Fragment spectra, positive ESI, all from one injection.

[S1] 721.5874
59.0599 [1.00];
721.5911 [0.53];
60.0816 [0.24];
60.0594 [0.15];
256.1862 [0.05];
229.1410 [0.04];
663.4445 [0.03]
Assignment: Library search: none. Formula: undetermined. Fragments with one fitting formula: 60.0816 C3H10N+, 59.0599 C2H7N2+. Eluted at 3.7 min.

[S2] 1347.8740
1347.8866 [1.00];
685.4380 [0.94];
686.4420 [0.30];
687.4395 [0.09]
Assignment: Composition C84H126NaO8P2+; not identified further. This ion alone may not settle the call. Some main peaks are unassigned, so the spectrum may be mixed. Eluted at 3.8 min.

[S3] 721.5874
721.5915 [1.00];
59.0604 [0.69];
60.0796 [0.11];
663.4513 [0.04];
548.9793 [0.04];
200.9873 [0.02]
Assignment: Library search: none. Formula: undetermined. Fragments with one fitting formula: 60.0796 C3H10N+, 59.0604 C2H7N2+. Eluted at 3.7 min.

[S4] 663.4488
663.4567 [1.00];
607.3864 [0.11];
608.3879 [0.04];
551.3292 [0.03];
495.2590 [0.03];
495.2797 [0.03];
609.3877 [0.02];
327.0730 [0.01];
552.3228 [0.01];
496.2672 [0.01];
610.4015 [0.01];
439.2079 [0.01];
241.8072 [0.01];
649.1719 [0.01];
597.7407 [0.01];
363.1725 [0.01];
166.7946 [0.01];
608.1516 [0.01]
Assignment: Ion C42H64O4P+, likely [M+H]+ of C42H63O4P; structure open. A better scan would help confirm this. (p = 0.78). Eluted at 3.8 min.
Structure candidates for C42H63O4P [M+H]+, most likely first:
Tris(2,4-di-tert-butylphenyl)phosphate, CC(C)(C)c1ccc(OP(=O)(Oc2ccc(C(C)(C)C)cc2C(C)(C)C)Oc2ccc(C(C)(C)C)cc2C(C)(C)C)c(C(C)(C)C)c1: 23%
tris(2,6-ditert-butylphenyl) phosphate, CC(C)(C)c1cccc(C(C)(C)C)c1OP(=O)(Oc1c(C(C)(C)C)cccc1C(C)(C)C)Oc1c(C(C)(C)C)cccc1C(C)(C)C: 8%
tris(2,3-ditert-butylphenyl) phosphate, CC(C)(C)c1cccc(OP(=O)(Oc2cccc(C(C)(C)C)c2C(C)(C)C)Oc2cccc(C(C)(C)C)c2C(C)(C)C)c1C(C)(C)C: 5%
CC(C)(C)c1cc(OP(=O)(Oc2ccc(C(C)(C)C)cc2C(C)(C)C)Oc2ccc(C(C)(C)C)cc2C(C)(C)C)cc(C(C)(C)C)c1: 3%
tris(2,5-ditert-butylphenyl) phosphate, CC(C)(C)c1ccc(C(C)(C)C)c(OP(=O)(Oc2cc(C(C)(C)C)ccc2C(C)(C)C)Oc2cc(C(C)(C)C)ccc2C(C)(C)C)c1: 3%
other: 58%
Annotated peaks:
551.3292: C34H48O4P+
607.3864: C38H56O4P+ (loss of C4H8)
663.4567: C42H64O4P+ (precursor)

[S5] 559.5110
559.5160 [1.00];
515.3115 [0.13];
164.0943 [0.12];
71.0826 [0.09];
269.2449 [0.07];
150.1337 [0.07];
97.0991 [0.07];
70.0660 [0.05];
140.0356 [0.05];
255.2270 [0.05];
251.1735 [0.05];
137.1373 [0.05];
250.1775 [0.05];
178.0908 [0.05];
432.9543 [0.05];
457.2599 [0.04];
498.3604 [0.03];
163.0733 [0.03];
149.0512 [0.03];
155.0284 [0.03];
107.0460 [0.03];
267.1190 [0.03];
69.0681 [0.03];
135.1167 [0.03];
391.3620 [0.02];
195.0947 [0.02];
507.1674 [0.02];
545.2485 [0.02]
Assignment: Best ion formula, uncertain: C34H68N2NaO2+. This ion alone may not settle the call. Eluted at 3.7 min.

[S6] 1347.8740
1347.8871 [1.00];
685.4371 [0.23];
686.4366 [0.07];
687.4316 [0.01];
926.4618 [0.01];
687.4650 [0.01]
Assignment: Composition C84H126NaO8P2+; not identified further. This ion alone may not settle the call. Eluted at 3.8 min.

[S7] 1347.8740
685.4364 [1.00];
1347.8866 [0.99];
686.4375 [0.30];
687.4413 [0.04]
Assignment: Composition C84H126NaO8P2+; not identified further. This ion alone may not settle the call. Some main peaks are unassigned, so the spectrum may be mixed. Eluted at 3.8 min.

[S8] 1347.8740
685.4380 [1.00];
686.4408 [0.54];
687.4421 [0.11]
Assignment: Composition C84H126NaO8P2+; not identified further. This ion alone may not settle the call. Some main peaks are unassigned, so the spectrum may be mixed. Eluted at 3.8 min.

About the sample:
Sample origin: Antarctic bacteria
Mass spectrometer: Agilent QTOF
This injection: medium: YEME; treatment: untreated control
Data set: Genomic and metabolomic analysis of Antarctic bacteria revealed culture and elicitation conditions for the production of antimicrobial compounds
Tags: Metabolome, Antarctic, Bacteria
